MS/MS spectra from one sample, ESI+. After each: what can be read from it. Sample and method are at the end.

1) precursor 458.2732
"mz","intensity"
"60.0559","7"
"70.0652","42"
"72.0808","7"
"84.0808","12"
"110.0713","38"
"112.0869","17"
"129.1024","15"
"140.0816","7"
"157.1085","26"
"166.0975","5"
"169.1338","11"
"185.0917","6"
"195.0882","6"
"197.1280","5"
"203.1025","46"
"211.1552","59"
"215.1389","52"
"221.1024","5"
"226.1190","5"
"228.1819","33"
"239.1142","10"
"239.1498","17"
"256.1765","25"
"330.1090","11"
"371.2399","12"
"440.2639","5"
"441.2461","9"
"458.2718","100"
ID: Losses from the precursor: NH3 to 441.2461. By mass alone: 169.1338 C9H17N2O+, 166.0975 C8H12N3O+, 157.1085 C6H13N4O+, 140.0816 C6H10N3O+, 129.1024 C6H13N2O+, 112.0869 C5H10N3+, 110.0713 C5H8N3+, 84.0808 C5H10N+, 72.0808 C4H10N+, 70.0652 C4H8N+. Often a marker: 110.0713 (histidine immonium), 84.0808 (lysine or pipecolate immonium), 70.0652 (proline immonium); isomers are possible. Tentative formulas, best first: C19H36N7O6+ (score 0.37, explains 96%). RT 1.8 min.

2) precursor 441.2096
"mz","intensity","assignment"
"86.0965","6","C5H12N+"
"106.0486","2",""
"110.0713","100","C5H8N3+"
"129.1022","3",""
"130.0497","3",""
"136.0755","4",""
"138.0661","9","C6H8N3O+"
"143.1178","6","C7H15N2O+"
"148.0601","3",""
"167.0929","8","C7H11N4O+"
"171.1129","5","C8H15N2O2+"
"178.1338","8","C10H16N3+"
"185.1286","2",""
"195.0877","45","C8H11N4O2+"
"206.1280","3",""
"223.1553","47","C11H19N4O+"
"247.1078","4",""
"251.1501","18","C12H19N4O2+"
"265.1181","2",""
"290.1608","16","C14H20N5O2+"
"304.1770","8","C15H22N5O2+"
"308.1713","6",""
"423.1962","4",""
"441.2063","6","precursor"
ID: C18H29N6O7+; most likely C18H28N6O7 as [M+H]+. No structure assigned. Class: Polypeptides. Confidence 0.77. RT 1.8 min.

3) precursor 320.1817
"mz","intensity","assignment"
"74.0601","10","C3H8NO+"
"84.0807","3",""
"86.0964","37","C5H12N+"
"101.0710","10","C4H9N2O+"
"142.1226","6","C8H16NO+"
"143.1178","5","C7H15N2O+"
"171.0762","3",""
"187.1441","100","C9H19N2O2+"
"188.1476","4",""
"201.1237","2",""
"207.0974","5","C7H15N2O5+"
"215.1390","8","C10H19N2O3+"
"219.1339","2",""
ID: C13H26N3O6+; most likely C13H25N3O6 as [M+H]+. No structure assigned. Class: Polypeptides. Confidence 0.99. RT 1.9 min.
Possible structures for C13H25N3O6 [M+H]+ (probability): 0.06 Thr-Leu-Ser, CC(C)CC(NC(=O)C(N)C(C)O)C(=O)NC(CO)C(=O)O; 0.04 Thr-Ile-Ser, CCC(C)C(NC(=O)C(N)C(C)O)C(=O)NC(CO)C(=O)O; 0.90 something else

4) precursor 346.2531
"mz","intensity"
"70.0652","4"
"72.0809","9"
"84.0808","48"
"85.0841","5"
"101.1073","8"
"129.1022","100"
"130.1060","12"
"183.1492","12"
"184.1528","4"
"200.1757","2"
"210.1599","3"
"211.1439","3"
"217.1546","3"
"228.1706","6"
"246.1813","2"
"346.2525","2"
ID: Best ion formula, uncertain: C16H33N4O4+. What was isolated is the M+1 isotope of that ion. Confidence 0.68. RT 1.9 min.

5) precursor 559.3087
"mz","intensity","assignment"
"70.0652","11","C4H8N+"
"84.0808","9","C5H10N+"
"86.0966","3",""
"129.1022","100","C6H13N2O+"
"198.1239","3",""
"215.1389","37","C10H19N2O3+"
"216.1338","9","C9H18N3O3+"
"309.1553","4",""
"327.1660","3",""
"343.2338","3",""
ID: Best ion formula, uncertain: C24H43N6O9+. This spectrum alone may not be enough to confirm it. Confidence 0.62. RT 2.0 min.

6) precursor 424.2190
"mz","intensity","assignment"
"70.0652","66","C4H8N+"
"84.0808","85","C5H10N+"
"86.0964","5","C5H12N+"
"110.0713","9","C5H8N3+"
"116.0706","13","C5H10NO2+"
"129.1022","100","C6H13N2O+"
"139.0863","6","C7H11N2O+"
"165.0661","7","C8H9N2O2+"
"165.1385","8","C10H17N2+"
"180.1130","15","C9H14N3O+"
"181.0985","6",""
"181.1334","51","C10H17N2O+"
"198.1233","4","C9H16N3O2+"
"208.1080","15","C10H14N3O2+"
"223.1549","6",""
"225.1231","29","C11H17N2O3+"
"226.1188","4","C10H16N3O3+"
"254.1500","18","C12H20N3O3+"
"264.1331","5",""
"291.1449","10","C14H19N4O3+"
"309.1551","9","C14H21N4O4+"
"323.1710","25","C15H23N4O4+"
"327.1657","5","C14H23N4O5+ (C5H7NO lost)"
"378.2135","9","C18H28N5O4+ (CH2O2 lost)"
"396.2244","18","C18H30N5O5+ (CO lost)"
"406.2079","61","C19H28N5O5+ (H2O lost)"
"407.2121","5",""
"424.2184","34","precursor"
ID: C19H30N5O6+; most likely C19H29N5O6 as [M+H]+. No structure assigned. Confidence 0.70. RT 2.0 min.

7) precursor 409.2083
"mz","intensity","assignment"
"84.0808","14","C5H10N+"
"104.0528","6",""
"120.0808","13","C8H10N+"
"129.1022","100","C6H13N2O+"
"130.1058","2",""
"231.1496","3",""
"245.1131","4","C10H17N2O5+"
"262.1396","11","C10H20N3O5+"
"276.1703","3",""
ID: Tentatively Phe-Lys-Asp, NCCCCC(NC(=O)C(N)Cc1ccccc1)C(=O)NC(CC(=O)O)C(=O)O or a related isomer (C19H28N4O6, [M+H]+). Class: Polypeptides. Confidence 0.53. RT 2.0 min.
Possible structures for C19H28N4O6 [M+H]+ (probability): 0.41 Phe-Lys-Asp, NCCCCC(NC(=O)C(N)Cc1ccccc1)C(=O)NC(CC(=O)O)C(=O)O; 0.59 something else

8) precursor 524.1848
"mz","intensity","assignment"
"60.0446","5","C2H6NO+"
"70.0652","6","C4H8N+"
"72.0809","5","C4H10N+"
"116.0706","60","C5H10NO2+"
"122.0270","9","C3H8NO2S+"
"129.1021","3",""
"141.1022","34","C7H13N2O+"
"153.9990","4",""
"157.0976","3",""
"169.0973","19","C8H13N2O2+"
"173.0744","10","C7H13N2OS+"
"177.9994","3",""
"185.0920","13","C8H13N2O3+"
"187.1074","3",""
"195.0255","8",""
"203.1025","100","C8H15N2O4+"
"204.1057","4",""
"209.0589","12",""
"221.0953","3",""
"238.1184","4","C11H16N3O3+"
"256.1290","41","C11H18N3O4+"
"257.1325","3",""
"288.1010","27",""
"294.0937","8",""
"312.1557","5",""
"322.0887","7","C11H20N3O4S2+"
"381.1259","5","C13H25N4O5S2+"
"409.1207","13","C14H25N4O6S2+"
ID: Best ion formula, uncertain: C19H34N5O8S2+. Confidence 0.53. RT 2.0 min.
Possible structures for C19H33N5O8S2 [M+H]+ (probability): 0.11 CSCCC(N)C(=O)NC(CO)C(=O)NC(CS)C(=O)NC(CO)C(=O)N1CCCC1C(=O)O (in silico); 0.89 something else

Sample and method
Organism listed for the study: Mammalia
Instrument: Q Exactive
Study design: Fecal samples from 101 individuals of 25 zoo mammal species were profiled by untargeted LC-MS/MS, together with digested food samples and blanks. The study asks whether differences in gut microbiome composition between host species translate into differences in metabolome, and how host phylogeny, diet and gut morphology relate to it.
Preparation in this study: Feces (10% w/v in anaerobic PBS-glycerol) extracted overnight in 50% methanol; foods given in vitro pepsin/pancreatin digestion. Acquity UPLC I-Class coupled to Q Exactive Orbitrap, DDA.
This injection: material: in vitro digested food; method: LC-MS/MS, Q Exactive, DDA; extract: 50% methanol
Study: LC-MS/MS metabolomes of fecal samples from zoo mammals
Keywords: Feces
